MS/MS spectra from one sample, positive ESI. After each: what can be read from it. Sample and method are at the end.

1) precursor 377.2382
116.0703 <100> [C5H10NO2+] | 136.9397 <6> | 155.1173 <43> [C8H15N2O+]
187.1434 <46> [C9H19N2O2+] | 213.1223 <4> [C10H17N2O3+] | 237.1700 <6> [C11H25O5+]
245.1486 <12> [C11H21N2O4+] | 281.1597 <23> [C13H21N4O3+ loss of C3H12O3] | 313.1860 <20> [C14H25N4O4+ loss of C2H8O2]
345.2120 <20> [C15H29N4O5+ loss of CH4O] | 377.2381 <79> [C16H33N4O6+ (precursor)]
-> [M+H]+ of C16H32N4O6; best candidate, uncertain: COC(=O)NCCCNCCCCN(CCCNC(=O)OC)C(=O)OC. It comes off at 205 s.
Structure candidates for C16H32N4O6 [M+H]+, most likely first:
COC(=O)NCCCNCCCCN(CCCNC(=O)OC)C(=O)OC, p=0.70
other, p=0.30

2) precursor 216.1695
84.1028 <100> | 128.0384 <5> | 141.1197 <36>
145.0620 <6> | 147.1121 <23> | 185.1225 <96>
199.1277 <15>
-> The ion is C10H22N3O2+. This scan alone may not settle the call. Much of the strong signal is not assigned to this ion. It comes off at 219 s.

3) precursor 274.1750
116.0704 <19> [C5H10NO2+] | 128.0702 <52> [C6H10NO2+] | 130.0859 <14> [C6H12NO2+]
173.1278 <100> [C8H17N2O2+] | 185.1277 <10> [C9H17N2O2+ loss of C3H7NO2] | 203.0316 <6>
242.1489 <7> [C11H20N3O3+ loss of CH4O] | 274.1751 <96> [C12H24N3O4+ (precursor)]
-> Ion formula probably C12H24N3O4+. It comes off at 224 s.

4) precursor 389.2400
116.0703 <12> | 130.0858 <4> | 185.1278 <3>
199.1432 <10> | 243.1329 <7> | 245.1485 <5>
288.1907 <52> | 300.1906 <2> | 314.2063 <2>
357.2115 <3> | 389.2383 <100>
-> By mass alone: 130.0858 C6H12NO2+, 116.0703 C5H10NO2+. It comes off at 233 s.

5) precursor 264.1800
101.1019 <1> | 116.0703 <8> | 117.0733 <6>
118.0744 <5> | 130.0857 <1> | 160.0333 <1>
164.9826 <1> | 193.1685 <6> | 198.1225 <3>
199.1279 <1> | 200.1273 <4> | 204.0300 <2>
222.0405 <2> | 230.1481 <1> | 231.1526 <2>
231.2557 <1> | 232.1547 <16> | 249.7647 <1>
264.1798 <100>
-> Losses from the precursor: CH4O to 232.1547. By mass alone: 116.0703 C5H10NO2+. It comes off at 239 s.

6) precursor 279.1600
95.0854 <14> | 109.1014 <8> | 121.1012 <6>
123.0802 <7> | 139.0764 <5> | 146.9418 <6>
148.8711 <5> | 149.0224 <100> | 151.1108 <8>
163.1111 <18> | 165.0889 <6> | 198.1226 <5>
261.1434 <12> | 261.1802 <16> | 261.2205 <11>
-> Candidate ion formulas, none certain: C13H27O4S+ 0.09. By mass alone: 123.0802 C8H11O+, 121.1012 C9H13+, 109.1014 C8H13+, 95.0854 C7H11+. It comes off at 254 s.

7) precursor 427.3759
101.0593 <56> [C5H9O2+] | 111.0435 <100> [C6H7O2+] | 116.0702 <6>
129.0540 <63> [C6H9O3+] | 147.0645 <5> [C6H11O4+] | 199.1436 <4>
201.1575 <8> | 269.2089 <7> [C16H29O3+] | 285.2115 <6>
319.2313 <4> | 374.9413 <4>
-> C26H51O4+; most likely C26H50O4 as [M+H]+. No structure assigned. Likely class: Fatty Acyls. It comes off at 260 s.
Structure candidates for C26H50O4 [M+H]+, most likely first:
bis(8-methylnonyl) hexanedioate, CC(C)CCCCCCCOC(=O)CCCCC(=O)OCCCCCCCC(C)C, p=0.21
didecyl hexanedioate, CCCCCCCCCCOC(=O)CCCCC(=O)OCCCCCCCCCC, p=0.08
bis(5-methyl-2-propan-2-ylhexyl) hexanedioate, CC(C)CCC(COC(=O)CCCCC(=O)OCC(CCC(C)C)C(C)C)C(C)C, p=0.03
other, p=0.68

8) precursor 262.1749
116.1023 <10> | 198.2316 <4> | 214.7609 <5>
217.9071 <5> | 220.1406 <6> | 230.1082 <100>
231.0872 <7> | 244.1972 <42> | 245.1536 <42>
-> Ion formula probably C11H24N3O4+. This scan alone may not settle the call. Much of the strong signal is not assigned to this ion. It comes off at 274 s.

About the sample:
Organism or sample type: Mus musculus
Mass spectrometer: LTQ Orbitrap Velos
Study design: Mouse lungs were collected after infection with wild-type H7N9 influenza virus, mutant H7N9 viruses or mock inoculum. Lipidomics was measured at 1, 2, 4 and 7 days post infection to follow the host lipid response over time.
Run details: time: 1 days; method: lipidomics LC-MS/MS positive mode, LTQ Orbitrap Velos; material: lung
Study: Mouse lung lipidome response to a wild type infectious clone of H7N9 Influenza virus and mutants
